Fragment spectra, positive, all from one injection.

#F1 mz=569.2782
107.0844;6.8[C8H11+] 123.0396;10.4 123.0799;8.2[C8H11O+] 157.0208;7.1 165.0939;9.5 181.0838;10.3 195.1006;7.9 237.1087;10.6 249.1137;8.7 253.1037;16.1 253.1409;8.7 267.1236;13.0 281.1346;7.3[C22H17+] 309.1265;8.7[C23H17O+] 329.1544;10.4[C23H21O2+] 497.2911;8.6[C31H37N4O2+] 525.2245;9.3 538.2184;11.4 541.2748;8.1 567.2620;34.9 567.3688;14.7 569.2772;100.0[C33H37N4O5+ (precursor)]
Interpretation: Ion formula probably C33H37N4O5+. This scan alone may not settle the call. Eluted at 381 s.
Ranked candidates for C33H36N4O5 [M+H]+: 13% C=CC1C2=Cc3[nH]c(c(CCC(=O)O)c3C)C=c3[nH]c(c(C)c3CCC(=O)O)=Cc3[nH]c(c(=CO)c3C)=CC(=C1C)N2; 5% C=Cc1c2[nH]c(c1C)C=C1NC(Cc3[nH]c(c(CCC(=O)O)c3C)C=c3[nH]c(c(C)c3CCC(=O)O)=C2)C(C)=C1C=O; 3% CCC1(C)C(=O)c2cc3[nH]c(cc4nc(c5c6[nH]c(cc1n2)c(C)c6C(=O)C5)C(CCC(=O)OC)C4C)c(C)c3CO; 79% not listed

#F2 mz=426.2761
83.0873;4.9 122.0953;10.0[C8H12N+] 123.0422;8.6 123.0821;3.4 123.1019;3.2 139.0390;3.5 150.0908;4.7[C9H12NO+] 151.0723;3.2 178.0852;3.9 181.0845;5.7 223.0950;5.7 228.1593;5.6[C12H22NO3+] 237.1050;5.0 269.1394;3.4 272.1579;6.4 288.1472;3.5 300.1852;7.7 301.1906;100.0[C18H25N2O2+] 302.1953;16.2 408.2666;5.3[C25H34N3O2+] 411.3173;4.1 426.2735;33.0[C25H36N3O3+ (precursor)]
Interpretation: Ion formula probably C25H36N3O3+. Eluted at 268 s.

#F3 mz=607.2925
123.0422;4.7 137.0570;1.7 179.0676;2.7 179.1064;2.5[C11H15O2+] 181.0806;1.7 193.0831;2.2 197.0771;2.1 211.0922;2.3 221.1136;2.0[C8H17N2O5+] 237.1105;2.0 251.1288;1.9 255.1263;2.1 295.1508;1.8 447.2231;1.7 461.2307;2.3 473.2382;1.9 547.2704;24.2[C34H35N4O3+] 548.2739;9.0 549.2833;2.2[C34H37N4O3+] 605.4082;2.1 605.4520;2.2 607.2906;100.0[C36H39N4O5+ (precursor)]
Interpretation: Ion formula probably C36H39N4O5+. This scan alone may not settle the call. Eluted at 529 s.

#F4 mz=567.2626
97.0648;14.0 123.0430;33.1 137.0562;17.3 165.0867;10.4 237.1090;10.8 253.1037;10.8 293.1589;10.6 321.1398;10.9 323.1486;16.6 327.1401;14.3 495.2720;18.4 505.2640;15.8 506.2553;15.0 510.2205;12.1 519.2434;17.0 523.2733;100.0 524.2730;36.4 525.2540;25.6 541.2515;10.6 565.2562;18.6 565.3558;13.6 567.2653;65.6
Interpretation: Precursor loses C2H2O to 525.2540, CO2 to 523.2733. Eluted at 397 s.

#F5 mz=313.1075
107.0498;11.8[C7H7O+] 145.0653;6.7[C10H9O+] 173.0604;16.0[C11H9O2+] 179.0856;14.3[C14H11+] 193.1014;5.6[C15H13+] 197.0957;10.9[C14H13O+] 207.0805;24.7[C15H11O+] 210.0677;13.7 211.0748;7.2[C14H11O2+] 221.0961;42.4[C16H13O+] 222.0994;8.0 225.0914;53.2[C15H13O2+] 226.0945;10.2 231.0806;5.8[C17H11O+] 239.1066;6.8[C16H15O2+] 249.0909;63.7[C17H13O2+] 250.0949;12.5 253.0862;11.5[C16H13O3+] 267.1020;100.0[C17H15O3+] 268.1046;17.2 277.0866;21.1[C18H13O3+] 295.0965;25.2[C18H15O4+]
Interpretation: Likely formula C18H16O5 ([M+H]+, ion C18H17O5+). Eluted at 222 s.

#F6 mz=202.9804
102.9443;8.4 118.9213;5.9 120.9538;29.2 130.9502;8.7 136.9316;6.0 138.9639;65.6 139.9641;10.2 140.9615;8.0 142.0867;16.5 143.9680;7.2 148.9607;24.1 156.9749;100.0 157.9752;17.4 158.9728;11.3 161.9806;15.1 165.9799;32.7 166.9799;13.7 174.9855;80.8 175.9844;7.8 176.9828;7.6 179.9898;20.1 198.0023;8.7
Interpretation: Reads as inorganic or metal-containing ion. Eluted at 16 s.

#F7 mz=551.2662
123.0432;2.3 251.0913;1.7[C14H11N4O+] 251.1239;1.7 450.2366;1.7 463.2185;2.2 477.2311;1.3[C30H29N4O2+] 479.2811;4.0[C31H35N4O+] 480.2998;1.3 492.2513;1.5 493.1863;1.6[C29H25N4O4+] 493.2444;1.4 494.2263;1.5 509.2528;2.4[C31H33N4O3+] 521.2509;3.2 522.2282;21.3 523.2297;9.6 523.2721;6.0[C32H35N4O3+] 524.2481;2.9 525.2856;1.9 533.2510;1.8[C33H33N4O3+] 549.3725;2.0 551.2661;100.0[C33H35N4O4+ (precursor)]
Interpretation: Likely formula C33H34N4O4 ([M+H]+, ion C33H35N4O4+). This scan alone may not settle the call. Eluted at 420 s.
Ranked candidates for C33H34N4O4 [M+H]+: 12% CCCC1=C(C)c2cc3nc(cc4[nH]c(cc5[nH]c6c(c1n2)C(=O)OC(=O)c6c5C)C(CC)C4C)C(C(C)=O)=C3C; 3% CCC1=C(C)C2=NC1=CC1=NC3=C(C(=O)OC(=O)C3=C1C)C1=NC(=CC3=NC(=C2)C(CC)=C3C)C(C)C1CCCO (in silico); 85% not listed

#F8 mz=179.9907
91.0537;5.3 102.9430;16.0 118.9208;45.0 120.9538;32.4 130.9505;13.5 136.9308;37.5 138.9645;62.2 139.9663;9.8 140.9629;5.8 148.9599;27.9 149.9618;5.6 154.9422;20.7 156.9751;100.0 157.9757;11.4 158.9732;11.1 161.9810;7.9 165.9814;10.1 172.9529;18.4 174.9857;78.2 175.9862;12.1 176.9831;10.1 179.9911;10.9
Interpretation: Reads as inorganic or metal-containing ion. Eluted at 16 s.

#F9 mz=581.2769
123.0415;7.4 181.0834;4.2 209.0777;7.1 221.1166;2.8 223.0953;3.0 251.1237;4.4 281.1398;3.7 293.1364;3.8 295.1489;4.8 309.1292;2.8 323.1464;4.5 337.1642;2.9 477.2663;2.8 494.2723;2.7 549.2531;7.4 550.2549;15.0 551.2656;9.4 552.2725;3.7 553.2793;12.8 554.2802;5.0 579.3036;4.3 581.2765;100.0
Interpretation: Precursor loses CO to 553.2793, CH2O to 551.2656, CH4O to 549.2531. Tentative formulas, best first: C28H46NaO9S+, score 0.08. Eluted at 503 s.

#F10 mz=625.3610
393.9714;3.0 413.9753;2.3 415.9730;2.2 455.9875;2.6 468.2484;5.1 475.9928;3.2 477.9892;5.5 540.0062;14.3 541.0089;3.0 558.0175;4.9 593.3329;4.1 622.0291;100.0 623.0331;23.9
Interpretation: Ion formula C34H49N4O7+; adduct and structure open. This scan alone may not settle the call. Some main peaks are unassigned, so the spectrum may be mixed. Eluted at 250 s.

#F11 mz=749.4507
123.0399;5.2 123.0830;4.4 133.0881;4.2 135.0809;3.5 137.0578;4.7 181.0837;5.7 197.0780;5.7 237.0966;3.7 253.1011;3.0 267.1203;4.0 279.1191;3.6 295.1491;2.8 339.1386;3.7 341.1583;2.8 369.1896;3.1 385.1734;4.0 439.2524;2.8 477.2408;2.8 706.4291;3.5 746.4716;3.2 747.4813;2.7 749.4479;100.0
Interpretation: Ion formula probably C34H69O17+. This scan alone may not settle the call. Eluted at 414 s.

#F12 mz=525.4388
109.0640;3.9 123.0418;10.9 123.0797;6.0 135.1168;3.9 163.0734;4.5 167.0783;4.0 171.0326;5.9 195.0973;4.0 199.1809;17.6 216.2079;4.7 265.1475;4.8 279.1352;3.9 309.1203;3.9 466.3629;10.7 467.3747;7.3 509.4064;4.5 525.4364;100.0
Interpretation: Precursor loses C3H9N to 466.3629. By mass alone: 135.1168 C10H15+. Eluted at 265 s.

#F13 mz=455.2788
95.0881;6.4 97.0650;4.5[C6H9O+] 98.9839;20.3[H4O4P+] 109.1019;5.8[C8H13+] 121.0642;4.5 121.0996;4.5 123.0426;15.8 135.1173;3.6 137.0583;7.5 149.0956;4.4[C10H13O+] 151.0739;3.4 155.0100;100.0[C3H8O5P+] 156.0144;4.4 173.0175;6.0 181.0857;4.1 195.1003;5.3 209.0788;5.0 267.1158;4.9 282.2769;4.7 313.2747;16.7[C19H37O3+] 314.2792;5.8 453.2507;6.4
Interpretation: Ion formula probably C21H44O8P+. This scan alone may not settle the call. Eluted at 390 s.

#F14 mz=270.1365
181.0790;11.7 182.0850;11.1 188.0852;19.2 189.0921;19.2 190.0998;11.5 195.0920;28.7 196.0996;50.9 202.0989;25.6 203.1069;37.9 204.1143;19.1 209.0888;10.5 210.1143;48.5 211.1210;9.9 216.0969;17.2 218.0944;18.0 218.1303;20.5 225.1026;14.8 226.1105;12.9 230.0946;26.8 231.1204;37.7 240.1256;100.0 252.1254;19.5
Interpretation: Precursor loses H2O to 252.1254, CH2O to 240.1256, C2H4O2 to 210.1143. Eluted at 472 s.

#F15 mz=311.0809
92.0499;16.7[C6H6N+ (piece *c1ccc(N)cc1)] 108.0446;40.1[C6H6NO+] 109.0475;2.9 127.0506;3.8 141.0528;4.6 154.0613;11.2[C6H8N3O2+ (piece *Nc1cc(OC)nc(OC)n1)] 155.0683;6.2 156.0114;32.3[C6H6NO2S+ (piece *S(=O)(=O)c1ccc(N)cc1)] 156.0769;100.0[C6H10N3O2+ (piece *Nc1cc(OC)nc(OC)n1)] 157.0148;2.1 157.0488;2.1 157.0797;6.7 173.0588;9.5 218.0230;7.7[C6H8N3O4S+ (piece *S(=O)(=O)Nc1cc(OC)nc(OC)n1)] 230.0801;4.0 245.1033;9.2[C12H13N4O2+] 311.0807;11.5[C12H15N4O4S+ (precursor)]
Interpretation: [M+H]+ of C12H14N4O4S, probably Sulfadimethoxine, COc1cc(NS(=O)(=O)c2ccc(N)cc2)nc(OC)n1. Eluted at 233 s.
Ranked candidates for C12H14N4O4S [M+H]+: 79% Sulfadimethoxine, COc1cc(NS(=O)(=O)c2ccc(N)cc2)nc(OC)n1; 9% sulphamoprine, COc1cc(OC)nc(NS(=O)(=O)c2ccc(N)cc2)n1; 5% Sulfadoxine, COc1ncnc(NS(=O)(=O)c2ccc(N)cc2)c1OC; 7% not listed

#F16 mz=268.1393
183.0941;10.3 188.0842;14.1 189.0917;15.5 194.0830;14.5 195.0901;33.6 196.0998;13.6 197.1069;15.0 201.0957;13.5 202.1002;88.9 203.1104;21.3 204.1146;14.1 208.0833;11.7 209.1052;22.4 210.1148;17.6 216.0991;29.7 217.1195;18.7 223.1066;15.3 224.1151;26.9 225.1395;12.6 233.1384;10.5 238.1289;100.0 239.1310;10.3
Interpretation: Precursor loses CH2O to 238.1289. Eluted at 494 s.

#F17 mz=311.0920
107.0491;10.8[C7H7O+] 117.0719;3.2 119.0489;3.1 121.0289;3.2 145.0629;5.7 147.0444;3.1 191.0854;5.0[C15H11+] 209.0957;2.8 211.0768;4.8[C14H11O2+] 219.0797;17.5[C16H11O+] 220.0844;3.4 221.0944;4.2 223.0753;2.9 229.0727;3.0 237.0903;11.8[C16H13O2+] 247.0754;100.0[C17H11O2+] 248.0807;15.7 249.0861;3.6 265.0875;9.7[C17H13O3+] 275.0702;3.7 293.0795;3.2 311.0896;3.0[C18H15O5+ (precursor)]
Interpretation: Likely formula C18H14O5 ([M+H]+, ion C18H15O5+). Eluted at 210 s.

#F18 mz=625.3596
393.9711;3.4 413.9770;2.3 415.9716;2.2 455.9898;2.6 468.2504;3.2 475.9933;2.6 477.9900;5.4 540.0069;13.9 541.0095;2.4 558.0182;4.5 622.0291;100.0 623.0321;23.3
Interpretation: Ion formula C34H49N4O7+; adduct and structure open. This scan alone may not settle the call. Some main peaks are unassigned, so the spectrum may be mixed. Eluted at 251 s.

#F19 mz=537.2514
123.0420;5.3 181.0826;1.7 195.0973;2.6 221.1137;2.2 237.1089;2.3 340.3253;2.9 408.2325;1.7[C29H30NO+] 435.2159;1.7 440.2222;2.8[C29H30NO3+] 449.2009;1.9[C28H25N4O2+] 449.2357;2.3[C29H29N4O+] 464.2199;18.4[C31H30NO3+] 465.2258;10.2[C29H29N4O2+] 466.2272;2.4 477.2271;2.5[C30H29N4O2+] 478.2406;1.8 491.2418;1.9[C31H31N4O2+] 509.2599;6.4 510.2585;3.3 519.2453;3.1 522.2231;2.8 537.2513;100.0[C32H33N4O4+ (precursor)]
Interpretation: Likely formula C32H32N4O4 ([M+H]+, ion C32H33N4O4+). Eluted at 446 s.
Ranked candidates for C32H32N4O4 [M+H]+: 10% C=Cc1c(C)c2cc3nc(cc4[nH]c(cc5nc(cc1[nH]2)C(C)=C5CC)c(C)c4C(=O)O)C(CCC(=O)O)=C3C; 6% CCC1=C(C)C2=CC3=NC(=CC4=NC(=CC5=NC(=CC1=N2)C(C)=C5)C(C)=C4CCC(=O)O)C(CCC(=O)O)=C3C; 84% not listed

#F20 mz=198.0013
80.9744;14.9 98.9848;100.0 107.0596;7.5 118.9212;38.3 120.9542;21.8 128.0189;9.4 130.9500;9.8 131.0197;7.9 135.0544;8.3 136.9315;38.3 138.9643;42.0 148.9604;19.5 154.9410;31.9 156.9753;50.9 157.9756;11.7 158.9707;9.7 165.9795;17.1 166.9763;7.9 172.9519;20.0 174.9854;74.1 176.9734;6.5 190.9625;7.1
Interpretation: Reads as inorganic or metal-containing ion. Eluted at 16 s.

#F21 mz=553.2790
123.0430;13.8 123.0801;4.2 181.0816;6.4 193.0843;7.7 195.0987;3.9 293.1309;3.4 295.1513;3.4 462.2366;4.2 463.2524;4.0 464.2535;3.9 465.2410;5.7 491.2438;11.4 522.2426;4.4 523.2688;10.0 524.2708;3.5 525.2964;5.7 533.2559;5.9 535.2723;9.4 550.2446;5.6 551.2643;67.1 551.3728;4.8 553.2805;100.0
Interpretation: Ion formula probably C30H42NaO8+. This scan alone may not settle the call. Eluted at 453 s.

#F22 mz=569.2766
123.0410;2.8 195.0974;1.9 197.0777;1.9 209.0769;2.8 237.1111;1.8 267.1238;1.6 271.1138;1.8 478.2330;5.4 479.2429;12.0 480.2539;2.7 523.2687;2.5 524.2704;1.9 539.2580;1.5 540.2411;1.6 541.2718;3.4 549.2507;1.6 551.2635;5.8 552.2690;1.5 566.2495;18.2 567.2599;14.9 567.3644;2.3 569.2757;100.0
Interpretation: Ion formula probably C33H37N4O5+. This scan alone may not settle the call. Eluted at 424 s.

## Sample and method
Organism or sample type: Ceratotherium simum simum
MS platform: maXis
Preparation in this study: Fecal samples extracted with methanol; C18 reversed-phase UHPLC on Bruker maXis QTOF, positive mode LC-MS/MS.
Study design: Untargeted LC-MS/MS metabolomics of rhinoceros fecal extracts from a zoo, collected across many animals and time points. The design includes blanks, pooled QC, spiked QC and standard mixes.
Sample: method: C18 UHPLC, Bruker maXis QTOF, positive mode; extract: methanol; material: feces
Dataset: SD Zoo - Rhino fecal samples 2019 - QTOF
Tags: rhino, transition, fecal metabolome
